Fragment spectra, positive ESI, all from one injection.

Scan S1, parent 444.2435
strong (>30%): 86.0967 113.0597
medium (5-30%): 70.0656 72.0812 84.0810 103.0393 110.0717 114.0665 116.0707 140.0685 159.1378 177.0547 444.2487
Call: Low-mass fragments fit 116.0707 C5H10NO2+, 113.0597 C6H9O2+, 103.0393 C4H7O3+, 86.0967 C5H12N+, 84.0810 C5H10N+, 72.0812 C4H10N+, 70.0656 C4H8N+. RT = 2.9 min

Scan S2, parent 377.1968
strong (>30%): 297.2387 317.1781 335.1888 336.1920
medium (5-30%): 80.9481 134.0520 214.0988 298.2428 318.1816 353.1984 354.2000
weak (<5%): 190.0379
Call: [M+Na]+ of C16H34O6S; a weak lead is 2-(2-dodecoxyethoxy)ethyl hydrogen sulfate, CCCCCCCCCCCCOCCOCCOS(=O)(=O)O or something close to it. Another ion of the same compound would help confirm this. (p = 0.61). RT = 6.3 min.
Assigned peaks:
- 297.2387 = C16H34NaO3+ (SO3 lost)
- 317.1781 = C16H29O4S+ (H5NaO2 lost)
- 335.1888 = C16H31O5S+ (H3NaO lost)
- 353.1984 = C16H33O6S+ (HNa lost)

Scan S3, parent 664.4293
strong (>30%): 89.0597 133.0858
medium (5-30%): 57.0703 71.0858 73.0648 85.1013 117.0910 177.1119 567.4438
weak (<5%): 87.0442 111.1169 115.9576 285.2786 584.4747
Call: Ion formula probably C30H66NO12S+. (p = 0.50). RT = 7.3 min.
Assigned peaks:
- 57.0703 = C4H9+
- 71.0858 = C5H11+
- 73.0648 = C4H9O+
- 85.1013 = C6H13+
- 89.0597 = C4H9O2+
- 117.0910 = C6H13O2+
- 133.0858 = C6H13O3+
- 177.1119 = C8H17O4+
- 285.2786 = C18H37O2+
- 567.4438 = C30H63O9+ (H3NO3S lost)
Possible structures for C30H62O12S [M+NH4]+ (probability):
- CCCCCCCCCCCCCCOCCOCCOCCOCCOCCOCCOCCOCCOS(=O)(=O)O: 45%
- not listed: 55%

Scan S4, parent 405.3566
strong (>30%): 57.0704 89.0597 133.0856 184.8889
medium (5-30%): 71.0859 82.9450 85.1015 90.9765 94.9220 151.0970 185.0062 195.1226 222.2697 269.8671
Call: [M+H]+ of C23H48O5; a weak lead is 2-[2-[2-(2-pentadecoxyethoxy)ethoxy]ethoxy]ethanol, CCCCCCCCCCCCCCCOCCOCCOCCOCCO or something close to it. (p = 0.64). RT = 8.2 min.
Assigned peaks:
- 57.0704 = C4H9+
- 71.0859 = C5H11+
- 85.1015 = C6H13+
- 151.0970 = C6H15O4+
- 195.1226 = C8H19O5+
Possible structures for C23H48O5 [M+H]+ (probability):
- 2-[2-[2-(2-pentadecoxyethoxy)ethoxy]ethoxy]ethanol, CCCCCCCCCCCCCCCOCCOCCOCCOCCO: 64%
- not listed: 36%

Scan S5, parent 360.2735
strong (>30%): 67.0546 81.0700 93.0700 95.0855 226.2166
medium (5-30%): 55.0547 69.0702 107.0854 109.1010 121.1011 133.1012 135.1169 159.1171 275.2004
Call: Ion formula probably C19H38NO5+. (p = 0.80). RT = 5.3 min.
Assigned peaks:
- 55.0547 = C4H7+
- 67.0546 = C5H7+
- 69.0702 = C5H9+
- 81.0700 = C6H9+
- 93.0700 = C7H9+
- 95.0855 = C7H11+
- 107.0854 = C8H11+
- 109.1010 = C8H13+
- 121.1011 = C9H13+
- 133.1012 = C10H13+
- 135.1169 = C10H15+
- 159.1171 = C12H15+
- 226.2166 = C14H28NO+ (C5H10O4 lost)
- 275.2004 = C18H27O2+ (CH11NO3 lost)

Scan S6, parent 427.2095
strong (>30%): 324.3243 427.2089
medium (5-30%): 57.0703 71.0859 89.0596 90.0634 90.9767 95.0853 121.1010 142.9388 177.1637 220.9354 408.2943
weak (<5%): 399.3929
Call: Low-mass fragments fit 121.1010 C9H13+, 95.0853 C7H11+, 89.0596 C4H9O2+, 71.0859 C5H11+, 57.0703 C4H9+. RT = 7.0 min

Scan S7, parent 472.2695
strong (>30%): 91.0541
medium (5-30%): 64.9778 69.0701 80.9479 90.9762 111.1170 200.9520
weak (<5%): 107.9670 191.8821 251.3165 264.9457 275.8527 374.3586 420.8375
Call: Ion C27H38NO6+, likely [M+NH4]+ of C27H34O6; structure open. (p = 0.76). RT = 7.7 min.
Assigned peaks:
- 69.0701 = C5H9+
- 91.0541 = C7H7+
- 111.1170 = C8H15+
Possible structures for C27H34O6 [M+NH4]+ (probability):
- CC(C)C(=O)OCC(C)(C)C(OC(=O)c1ccccc1C(=O)OCc1ccccc1)C(C)C: 45%
- CC(C)C(=O)OCC(C)(C)C(OC(=O)c1ccc(C(=O)OCc2ccccc2)cc1)C(C)C: 4%
- CCCC(=O)OCC(C)(C)C(OC(=O)c1ccccc1C(=O)OCc1ccccc1)C(C)C: 4%
- not listed: 47%

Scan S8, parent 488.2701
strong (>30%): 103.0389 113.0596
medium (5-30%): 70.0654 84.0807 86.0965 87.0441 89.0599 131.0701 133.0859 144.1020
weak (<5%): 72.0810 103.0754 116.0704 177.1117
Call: Candidate ion formulas, none certain: C20H42NO12+ (93% of fragment height). Assuming C20H42NO12+: fragment formulas: 133.0859 C6H13O3+, 131.0701 C6H11O3+, 113.0596 C6H9O2+, 103.0389 C4H7O3+, 89.0599 C4H9O2+, 87.0441 C4H7O2+. RT = 3.0 min

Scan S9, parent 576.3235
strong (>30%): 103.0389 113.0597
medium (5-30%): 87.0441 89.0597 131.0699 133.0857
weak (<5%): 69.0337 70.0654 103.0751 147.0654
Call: Ion C24H50NO14+, likely [M+NH4]+ of C24H46O14; structure open. A better scan would help confirm this. (p = 0.76). RT = 3.2 min.
Assigned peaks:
- 87.0441 = C4H7O2+
- 89.0597 = C4H9O2+
- 103.0389 = C4H7O3+
- 113.0597 = C6H9O2+
- 131.0699 = C6H11O3+
- 133.0857 = C6H13O3+
Possible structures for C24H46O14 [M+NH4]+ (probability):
- COC(=O)CCOCCOCCOCCOCCOCCOCCOCCOCCOCCOCC(=O)O: 20%
- O=CCOCCOCCOCCOCCOCCOCCOCCOCCOCCOCCOCC(=O)O: 10%
- CC(=O)OCCOCCOCCOCCOCCOCCOCCOCCOCCOCCOCC(=O)O: 10%
- COC(=O)COCCOCCOCCOCCOCCOCCOCCOCCOCCOCC(=O)OC: 3%
- not listed: 57%

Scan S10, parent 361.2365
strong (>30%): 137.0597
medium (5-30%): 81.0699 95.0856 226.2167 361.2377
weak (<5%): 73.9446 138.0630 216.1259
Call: Ion formula probably C22H33O4+. (p = 0.82). RT = 5.9 min.
Assigned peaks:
- 81.0699 = C6H9+
- 95.0856 = C7H11+
- 137.0597 = C8H9O2+
- 361.2377 = C22H33O4+ (precursor)

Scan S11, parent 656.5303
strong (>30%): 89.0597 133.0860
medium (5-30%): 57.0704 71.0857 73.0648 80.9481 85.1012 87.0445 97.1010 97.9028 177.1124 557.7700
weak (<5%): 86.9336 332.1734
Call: Likely CCCCCCCCCCCCCCCCOCCOCCOCCOCCOCCOCCOCCOCCOCCO or a close isomer (C34H70O10, [M+NH4]+). Class: Organooxygen compounds. (p = 0.70). RT = 8.4 min.
Assigned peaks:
- 57.0704 = C4H9+
- 71.0857 = C5H11+
- 73.0648 = C4H9O+
- 85.1012 = C6H13+
- 87.0445 = C4H7O2+
- 97.1010 = C7H13+
Possible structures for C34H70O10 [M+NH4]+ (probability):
- CCCCCCCCCCCCCCCCOCCOCCOCCOCCOCCOCCOCCOCCOCCO: 70%
- not listed: 30%

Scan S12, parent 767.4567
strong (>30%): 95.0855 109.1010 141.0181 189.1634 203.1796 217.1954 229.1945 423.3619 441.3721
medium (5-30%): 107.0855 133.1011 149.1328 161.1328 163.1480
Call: Likely Soyasaponin IV, CC1(C)CC(O)C2(C)CCC3(C)C(=CCC4C5(C)CCC(OC6OC(C(=O)O)C(O)C(O)C6OC6OCC(O)C(O)C6O)C(C)(CO)C5CCC43C)C2C1 or a close isomer (C41H66O13, [M+H]+). (p = 0.89). RT = 5.3 min.
Assigned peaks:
- 95.0855 = C7H11+
- 107.0855 = C8H11+
- 109.1010 = C8H13+
- 133.1011 = C10H13+
- 141.0181 = C6H5O4+
- 149.1328 = C11H17+
- 161.1328 = C12H17+
- 163.1480 = C12H19+
- 189.1634 = C14H21+
- 203.1796 = C15H23+
- 217.1954 = C16H25+
- 229.1945 = C17H25+
- 423.3619 = C30H47O+
- 441.3721 = C30H49O2+
Possible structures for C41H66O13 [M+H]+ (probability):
- Soyasaponin IV, CC1(C)CC(O)C2(C)CCC3(C)C(=CCC4C5(C)CCC(OC6OC(C(=O)O)C(O)C(O)C6OC6OCC(O)C(O)C6O)C(C)(CO)C5CCC43C)C2C1: 18%
- not listed: 82%

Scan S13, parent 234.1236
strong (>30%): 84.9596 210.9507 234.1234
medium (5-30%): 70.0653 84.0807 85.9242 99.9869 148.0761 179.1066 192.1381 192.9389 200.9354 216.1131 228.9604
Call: Ion formula probably C12H16N3O2+. A better scan would help confirm this. RT = 2.3 min

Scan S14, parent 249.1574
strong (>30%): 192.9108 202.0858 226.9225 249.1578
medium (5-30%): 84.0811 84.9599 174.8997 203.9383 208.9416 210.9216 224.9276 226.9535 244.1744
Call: Composition C12H22N2NaO2+; not identified further. Another ion of the same compound would help confirm this. Much of the strong signal is not assigned to this ion. RT = 1.3 min

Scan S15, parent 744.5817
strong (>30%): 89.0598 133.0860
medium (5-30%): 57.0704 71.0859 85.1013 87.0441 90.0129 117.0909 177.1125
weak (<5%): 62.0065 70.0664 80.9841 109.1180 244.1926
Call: [M+NH4]+ of C38H78O12; a weak lead is CCCCCCCCCCCCCCCCOCCOCCOCCOCCOCCOCCOCCOCCOCCOCCOCCO or something close to it. (p = 0.63). RT = 8.3 min.
Assigned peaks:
- 57.0704 = C4H9+
- 71.0859 = C5H11+
- 85.1013 = C6H13+
- 87.0441 = C4H7O2+
- 89.0598 = C4H9O2+
- 117.0909 = C6H13O2+
- 133.0860 = C6H13O3+
- 177.1125 = C8H17O4+
Possible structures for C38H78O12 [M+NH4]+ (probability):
- CCCCCCCCCCCCCCCCOCCOCCOCCOCCOCCOCCOCCOCCOCCOCCOCCO: 63%
- not listed: 37%

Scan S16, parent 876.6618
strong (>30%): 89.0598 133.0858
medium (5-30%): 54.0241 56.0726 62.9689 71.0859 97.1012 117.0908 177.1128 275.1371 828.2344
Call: [M+NH4]+ of C44H90O15; a weak lead is CCCCCCCCCCCCCCCCOCCOCCOCCOCCOCCOCCOCCOCCOCCOCCOCCOCCOCCOCCO or something close to it. (p = 0.57). RT = 8.2 min.
Assigned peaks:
- 71.0859 = C5H11+
- 89.0598 = C4H9O2+
- 97.1012 = C7H13+
- 117.0908 = C6H13O2+
- 133.0858 = C6H13O3+
- 177.1128 = C8H17O4+
Possible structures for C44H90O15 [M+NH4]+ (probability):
- CCCCCCCCCCCCCCCCOCCOCCOCCOCCOCCOCCOCCOCCOCCOCCOCCOCCOCCOCCO: 57%
- not listed: 43%

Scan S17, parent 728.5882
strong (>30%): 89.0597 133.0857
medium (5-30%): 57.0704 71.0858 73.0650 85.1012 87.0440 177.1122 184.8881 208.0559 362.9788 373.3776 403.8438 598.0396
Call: [M+NH4]+ of C38H78O11; a weak lead is CCCCCCCCCCCCCCCCCCOCCOCCOCCOCCOCCOCCOCCOCCOCCOCCO or something close to it. (p = 0.67). RT = 9.0 min.
Assigned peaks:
- 57.0704 = C4H9+
- 71.0858 = C5H11+
- 73.0650 = C4H9O+
- 85.1012 = C6H13+
- 87.0440 = C4H7O2+
Possible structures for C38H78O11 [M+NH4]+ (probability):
- CCCCCCCCCCCCCCCCCCOCCOCCOCCOCCOCCOCCOCCOCCOCCOCCO: 67%
- not listed: 33%

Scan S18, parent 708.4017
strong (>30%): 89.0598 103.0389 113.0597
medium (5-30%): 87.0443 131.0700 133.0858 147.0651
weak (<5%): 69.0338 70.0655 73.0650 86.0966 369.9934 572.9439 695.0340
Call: Ion C30H62NO17+, likely [M+NH4]+ of C30H58O17; structure open. A better scan would help confirm this. (p = 0.84). RT = 3.4 min.
Assigned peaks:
- 69.0338 = C4H5O+
- 87.0443 = C4H7O2+
- 89.0598 = C4H9O2+
- 103.0389 = C4H7O3+
- 113.0597 = C6H9O2+
- 131.0700 = C6H11O3+
- 133.0858 = C6H13O3+
- 147.0651 = C6H11O4+
Possible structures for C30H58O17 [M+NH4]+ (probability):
- COC(=O)CCOCCOCCOCCOCCOCCOCCOCCOCCOCCOCCOCCOCCOCC(=O)O: 25%
- COC(=O)COCCOCCOCCOCCOCCOCCOCCOCCOCCOCCOCCOCCOCC(=O)OC: 7%
- CC(=O)OCCOCCOCCOCCOCCOCCOCCOCCOCCOCCOCCOCCOCCOCC(=O)O (in silico): 5%
- not listed: 63%

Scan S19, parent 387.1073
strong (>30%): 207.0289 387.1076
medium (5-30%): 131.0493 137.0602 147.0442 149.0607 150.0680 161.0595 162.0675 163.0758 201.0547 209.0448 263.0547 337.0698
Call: Likely Cleomiscosin A, COc1cc(C2Oc3c(OC)cc4ccc(=O)oc4c3OC2CO)ccc1O or a close isomer (C20H18O8, [M+H]+). (p = 0.90). RT = 3.9 min.
Assigned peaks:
- 131.0493 = C9H7O+
- 137.0602 = C8H9O2+
- 147.0442 = C9H7O2+
- 150.0680 = C9H10O2+•
- 161.0595 = C10H9O2+
- 162.0675 = C10H10O2+•
- 163.0758 = C10H11O2+
- 201.0547 = C12H9O3+ (C8H10O5 lost)
- 207.0289 = C10H7O5+ (C10H12O3 lost)
- 209.0448 = C10H9O5+ (C10H10O3 lost)
- 263.0547 = C13H11O6+ (C7H8O2 lost)
- 337.0698 = C19H13O6+ (CH6O2 lost)
- 387.1076 = C20H19O8+ (precursor)
Possible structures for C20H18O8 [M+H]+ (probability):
- Cleomiscosin B, COc1cc(C2Oc3c(c(OC)cc4ccc(=O)oc34)OC2CO)ccc1O: 13%
- Cleomiscosin A, COc1cc(C2Oc3c(OC)cc4ccc(=O)oc4c3OC2CO)ccc1O: 12%
- not listed: 75%

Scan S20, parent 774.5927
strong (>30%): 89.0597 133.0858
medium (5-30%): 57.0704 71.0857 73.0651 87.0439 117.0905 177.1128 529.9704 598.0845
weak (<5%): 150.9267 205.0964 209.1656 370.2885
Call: [M+NH4]+ of C39H80O13; a weak lead is CCCCCCCCCCCCCCCOCCOCCOCCOCCOCCOCCOCCOCCOCCOCCOCCOCCO or something close to it. (p = 0.55). RT = 8.0 min.
Assigned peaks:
- 57.0704 = C4H9+
- 71.0857 = C5H11+
- 73.0651 = C4H9O+
- 87.0439 = C4H7O2+
- 89.0597 = C4H9O2+
- 117.0905 = C6H13O2+
- 133.0858 = C6H13O3+
- 177.1128 = C8H17O4+
Possible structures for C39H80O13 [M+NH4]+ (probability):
- CCCCCCCCCCCCCCCOCCOCCOCCOCCOCCOCCOCCOCCOCCOCCOCCOCCO: 55%
- not listed: 45%

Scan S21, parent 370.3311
strong (>30%): 88.0758 106.0862
medium (5-30%): 80.9479 90.9767 107.9667 124.0869 309.2764 325.3307 370.3303
weak (<5%): 57.0701 62.8982 70.0654 123.9204 328.2722
Call: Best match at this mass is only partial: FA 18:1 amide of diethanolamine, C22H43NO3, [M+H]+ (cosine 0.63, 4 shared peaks). Candidate ion formulas, none certain: C22H44NO3+ (41% of fragment height). Low-mass fragments fit 124.0869 C6H10N3+, 106.0862 C4H12NO2+, 88.0758 C4H10NO+. RT = 7.2 min

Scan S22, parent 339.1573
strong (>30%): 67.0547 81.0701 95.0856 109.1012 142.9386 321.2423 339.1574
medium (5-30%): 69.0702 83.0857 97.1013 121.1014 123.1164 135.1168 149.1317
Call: Low-mass fragments fit 149.1317 C11H17+, 135.1168 C10H15+, 123.1164 C9H15+, 121.1014 C9H13+, 109.1012 C8H13+, 97.1013 C7H13+, 95.0856 C7H11+, 83.0857 C6H11+, 81.0701 C6H9+, 69.0702 C5H9+, 67.0547 C5H7+. RT = 6.5 min

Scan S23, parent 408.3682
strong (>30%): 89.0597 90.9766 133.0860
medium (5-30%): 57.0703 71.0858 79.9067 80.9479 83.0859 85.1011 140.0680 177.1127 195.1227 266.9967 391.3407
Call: [M+NH4]+ of C22H46O5; a weak lead is 2-[2-[2-(2-tetradecoxyethoxy)ethoxy]ethoxy]ethanol, CCCCCCCCCCCCCCOCCOCCOCCOCCO or something close to it. (p = 0.65). RT = 7.2 min.
Assigned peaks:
- 57.0703 = C4H9+
- 71.0858 = C5H11+
- 83.0859 = C6H11+
- 85.1011 = C6H13+
- 195.1227 = C8H19O5+
- 391.3407 = C22H47O5+ (NH3 lost)
Possible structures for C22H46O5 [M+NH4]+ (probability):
- 2-[2-[2-(2-tetradecoxyethoxy)ethoxy]ethoxy]ethanol, CCCCCCCCCCCCCCOCCOCCOCCOCCO: 65%
- not listed: 35%

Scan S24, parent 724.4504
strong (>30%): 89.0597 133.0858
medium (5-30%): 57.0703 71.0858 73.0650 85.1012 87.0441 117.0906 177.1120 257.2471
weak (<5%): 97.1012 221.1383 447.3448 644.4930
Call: [M+NH4]+ of C32H66O14S; a weak lead is CCCCCCCCCCCCOCCOCCOCCOCCOCCOCCOCCOCCOCCOCCOS(=O)(=O)O or something close to it. (p = 0.62). RT = 6.6 min.
Assigned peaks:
- 57.0703 = C4H9+
- 71.0858 = C5H11+
- 73.0650 = C4H9O+
- 85.1012 = C6H13+
- 87.0441 = C4H7O2+
- 89.0597 = C4H9O2+
- 117.0906 = C6H13O2+
- 133.0858 = C6H13O3+
- 177.1120 = C8H17O4+
- 257.2471 = C16H33O2+
Possible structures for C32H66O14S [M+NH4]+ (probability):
- CCCCCCCCCCCCOCCOCCOCCOCCOCCOCCOCCOCCOCCOCCOS(=O)(=O)O: 62%
- not listed: 38%

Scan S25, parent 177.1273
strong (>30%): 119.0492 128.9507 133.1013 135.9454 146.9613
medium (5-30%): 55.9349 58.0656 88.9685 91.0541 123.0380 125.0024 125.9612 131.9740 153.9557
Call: Composition C12H17O+; not identified further. Another ion of the same compound would help confirm this. Much of the strong signal is not assigned to this ion. RT = 2.7 min

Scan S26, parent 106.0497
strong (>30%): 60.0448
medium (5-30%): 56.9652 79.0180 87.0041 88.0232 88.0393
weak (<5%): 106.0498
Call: Likely SERINE, NC(CO)C(=O)O (C3H7NO3, [M+H]+). (p = 0.75). RT = 0.3 min.
Assigned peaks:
- 60.0448 = C2H6NO+ (CH2O2 lost)
- 88.0393 = C3H6NO2+ (H2O lost)
- 106.0498 = C3H8NO3+ (precursor)
Possible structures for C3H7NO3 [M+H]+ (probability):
- SERINE, NC(CO)C(=O)O: 75%
- Isoserine, NCC(O)C(=O)O: 5%
- not listed: 20%

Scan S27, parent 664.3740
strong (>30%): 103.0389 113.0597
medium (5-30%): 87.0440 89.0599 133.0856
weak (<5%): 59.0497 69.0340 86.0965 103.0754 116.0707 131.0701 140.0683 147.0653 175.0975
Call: Ion C28H58NO16+, likely [M+NH4]+ of C28H54O16; structure open. Class: Carboxylic acids and derivatives. A better scan would help confirm this. (p = 0.91). RT = 3.4 min.
Assigned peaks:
- 87.0440 = C4H7O2+
- 89.0599 = C4H9O2+
- 103.0389 = C4H7O3+
- 113.0597 = C6H9O2+
- 133.0856 = C6H13O3+
- 147.0653 = C6H11O4+
Possible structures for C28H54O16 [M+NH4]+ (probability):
- COC(=O)CCOCCOCCOCCOCCOCCOCCOCCOCCOCCOCCOCCOCC(=O)O: 21%
- CC(=O)OCCOCCOCCOCCOCCOCCOCCOCCOCCOCCOCCOCCOCC(=O)O: 10%
- COC(=O)COCCOCCOCCOCCOCCOCCOCCOCCOCCOCCOCCOCC(=O)OC: 8%
- not listed: 61%

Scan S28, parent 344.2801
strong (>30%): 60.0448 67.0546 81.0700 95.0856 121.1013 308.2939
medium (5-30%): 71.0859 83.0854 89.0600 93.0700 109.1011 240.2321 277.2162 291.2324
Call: Ion formula probably C19H38NO4+. (p = 0.79). RT = 5.7 min.
Assigned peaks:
- 60.0448 = C2H6NO+
- 67.0546 = C5H7+
- 71.0859 = C5H11+
- 81.0700 = C6H9+
- 83.0854 = C6H11+
- 93.0700 = C7H9+
- 95.0856 = C7H11+
- 109.1011 = C8H13+
- 121.1013 = C9H13+
- 240.2321 = C15H30NO+ (C4H8O3 lost)
- 277.2162 = C18H29O2+ (CH9NO2 lost)
- 291.2324 = C19H31O2+ (2 H2O + NH3 lost)

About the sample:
Organism or sample type: Mus musculus
Instrument: Q Exactive
Preparation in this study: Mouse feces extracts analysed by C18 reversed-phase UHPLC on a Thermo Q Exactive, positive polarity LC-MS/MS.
Run details: medium: normal chow diet; genotype: wild type; material: feces
Project: SEED - Fpr1
Keywords: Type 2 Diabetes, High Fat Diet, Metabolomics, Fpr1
